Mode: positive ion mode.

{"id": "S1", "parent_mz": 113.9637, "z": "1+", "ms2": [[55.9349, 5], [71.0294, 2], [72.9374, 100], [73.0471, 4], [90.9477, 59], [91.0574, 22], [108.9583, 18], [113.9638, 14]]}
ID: Reads as iron adduct ion (FeC2H4NO+). Estimated probability 0.97. Retention time: 1.1 min.

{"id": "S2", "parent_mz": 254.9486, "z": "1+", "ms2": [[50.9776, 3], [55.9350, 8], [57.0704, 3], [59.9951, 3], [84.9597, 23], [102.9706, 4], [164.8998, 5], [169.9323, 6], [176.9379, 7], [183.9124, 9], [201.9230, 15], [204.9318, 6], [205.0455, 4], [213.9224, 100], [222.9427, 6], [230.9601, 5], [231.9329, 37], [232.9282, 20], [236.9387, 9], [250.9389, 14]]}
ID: Reads as inorganic or metal-containing ion. Estimated probability 0.80. Retention time: 0.7 min.

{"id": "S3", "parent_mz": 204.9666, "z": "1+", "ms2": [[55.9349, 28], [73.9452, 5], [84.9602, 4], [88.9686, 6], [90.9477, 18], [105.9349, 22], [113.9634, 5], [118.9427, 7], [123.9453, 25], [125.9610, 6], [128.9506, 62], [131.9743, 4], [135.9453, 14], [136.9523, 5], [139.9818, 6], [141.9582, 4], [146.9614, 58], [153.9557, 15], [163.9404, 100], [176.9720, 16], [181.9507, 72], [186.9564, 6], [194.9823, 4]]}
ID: Reads as inorganic or metal-containing ion. Estimated probability 0.80. Retention time: 0.7 min.

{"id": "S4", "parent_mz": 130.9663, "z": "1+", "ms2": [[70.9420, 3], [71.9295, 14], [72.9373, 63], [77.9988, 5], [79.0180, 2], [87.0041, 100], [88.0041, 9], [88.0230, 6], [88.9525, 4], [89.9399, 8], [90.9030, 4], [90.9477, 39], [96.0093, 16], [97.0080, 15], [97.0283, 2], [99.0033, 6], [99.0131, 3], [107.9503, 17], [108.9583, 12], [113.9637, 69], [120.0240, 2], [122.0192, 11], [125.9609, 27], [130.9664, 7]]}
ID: Reads as iron adduct ion (FeC2H5NO2+). Estimated probability 0.97. Retention time: 0.6 min.

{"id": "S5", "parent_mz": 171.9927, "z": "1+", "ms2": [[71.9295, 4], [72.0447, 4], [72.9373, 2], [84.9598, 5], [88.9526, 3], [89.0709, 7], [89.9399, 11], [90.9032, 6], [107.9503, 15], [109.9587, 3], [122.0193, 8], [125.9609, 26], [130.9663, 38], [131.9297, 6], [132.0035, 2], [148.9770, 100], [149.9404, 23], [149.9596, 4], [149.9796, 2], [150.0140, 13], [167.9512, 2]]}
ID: Reads as inorganic or metal-containing ion. Estimated probability 0.80. Retention time: 0.7 min.

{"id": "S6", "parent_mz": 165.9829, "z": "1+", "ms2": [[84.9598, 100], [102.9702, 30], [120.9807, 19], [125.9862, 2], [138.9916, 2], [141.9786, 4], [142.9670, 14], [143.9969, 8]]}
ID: Reads as inorganic or metal-containing ion. Estimated probability 0.80. Retention time: 0.8 min.

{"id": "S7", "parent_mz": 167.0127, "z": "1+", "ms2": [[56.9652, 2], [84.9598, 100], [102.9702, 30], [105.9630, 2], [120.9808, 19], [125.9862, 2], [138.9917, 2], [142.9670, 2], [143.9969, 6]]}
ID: Reads as inorganic or metal-containing ion. Estimated probability 0.80. Retention time: 0.7 min.

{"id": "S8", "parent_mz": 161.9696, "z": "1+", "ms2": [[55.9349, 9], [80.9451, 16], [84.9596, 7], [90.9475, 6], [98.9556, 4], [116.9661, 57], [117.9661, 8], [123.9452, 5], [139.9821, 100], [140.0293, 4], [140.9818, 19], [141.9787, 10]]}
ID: Reads as inorganic or metal-containing ion. Estimated probability 0.80. Retention time: 0.8 min.

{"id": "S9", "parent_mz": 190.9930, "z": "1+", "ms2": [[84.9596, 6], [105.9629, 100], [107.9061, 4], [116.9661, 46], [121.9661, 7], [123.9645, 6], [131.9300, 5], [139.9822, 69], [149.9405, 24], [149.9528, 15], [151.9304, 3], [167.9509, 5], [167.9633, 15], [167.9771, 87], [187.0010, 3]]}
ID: Reads as inorganic or metal-containing ion. Estimated probability 0.80. Retention time: 0.7 min.

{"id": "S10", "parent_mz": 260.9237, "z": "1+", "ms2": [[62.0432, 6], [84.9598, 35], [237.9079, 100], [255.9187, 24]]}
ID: Reads as inorganic or metal-containing ion. This scan alone may not settle the call. Estimated probability 0.78. Retention time: 0.7 min.

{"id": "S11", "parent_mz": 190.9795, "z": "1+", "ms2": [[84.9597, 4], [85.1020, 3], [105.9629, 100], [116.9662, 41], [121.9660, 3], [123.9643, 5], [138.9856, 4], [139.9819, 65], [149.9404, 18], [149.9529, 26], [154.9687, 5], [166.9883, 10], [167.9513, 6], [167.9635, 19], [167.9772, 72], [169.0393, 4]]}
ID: Reads as inorganic or metal-containing ion. Estimated probability 0.80. Retention time: 0.9 min.

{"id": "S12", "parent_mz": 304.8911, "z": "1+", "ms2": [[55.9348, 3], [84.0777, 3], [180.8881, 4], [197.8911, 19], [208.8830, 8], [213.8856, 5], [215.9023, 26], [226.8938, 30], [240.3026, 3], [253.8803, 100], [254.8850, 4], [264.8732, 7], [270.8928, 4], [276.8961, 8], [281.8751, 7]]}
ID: Reads as inorganic or metal-containing ion. Estimated probability 0.80. Retention time: 0.7 min.

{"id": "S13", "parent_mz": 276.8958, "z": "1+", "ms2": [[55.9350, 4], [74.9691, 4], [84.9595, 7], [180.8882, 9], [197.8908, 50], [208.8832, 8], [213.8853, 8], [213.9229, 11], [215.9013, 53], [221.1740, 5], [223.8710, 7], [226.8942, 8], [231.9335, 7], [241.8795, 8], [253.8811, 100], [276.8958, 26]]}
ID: Reads as inorganic or metal-containing ion. Estimated probability 0.80. Retention time: 0.7 min.

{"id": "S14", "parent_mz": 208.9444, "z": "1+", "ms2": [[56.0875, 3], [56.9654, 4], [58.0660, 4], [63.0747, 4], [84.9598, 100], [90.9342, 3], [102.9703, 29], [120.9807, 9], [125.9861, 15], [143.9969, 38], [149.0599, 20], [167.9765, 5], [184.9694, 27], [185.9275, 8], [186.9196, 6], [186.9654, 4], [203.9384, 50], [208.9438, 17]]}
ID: Reads as inorganic or metal-containing ion. Estimated probability 0.80. Retention time: 0.6 min.

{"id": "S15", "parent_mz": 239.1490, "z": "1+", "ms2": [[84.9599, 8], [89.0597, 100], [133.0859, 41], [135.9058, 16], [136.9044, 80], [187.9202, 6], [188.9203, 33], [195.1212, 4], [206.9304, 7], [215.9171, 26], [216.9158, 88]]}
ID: [M+H]+ of C10H22O6; probably pentaethylene glycol, OCCOCCOCCOCCOCCO or a near isomer. Much of the strong signal is not assigned to this ion. Retention time: 1.0 min.

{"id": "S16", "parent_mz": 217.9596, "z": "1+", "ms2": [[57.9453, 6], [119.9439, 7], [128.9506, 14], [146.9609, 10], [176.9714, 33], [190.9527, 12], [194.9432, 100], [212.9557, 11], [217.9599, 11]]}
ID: Reads as inorganic or metal-containing ion. Estimated probability 0.80. Retention time: 0.9 min.

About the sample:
Mass spectrometer: Q Exactive
Run type: blank
Method: Kinetex 1.7 um C18
Title: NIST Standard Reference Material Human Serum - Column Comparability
Tags: GNPS, NIST, Serum, Chromatography
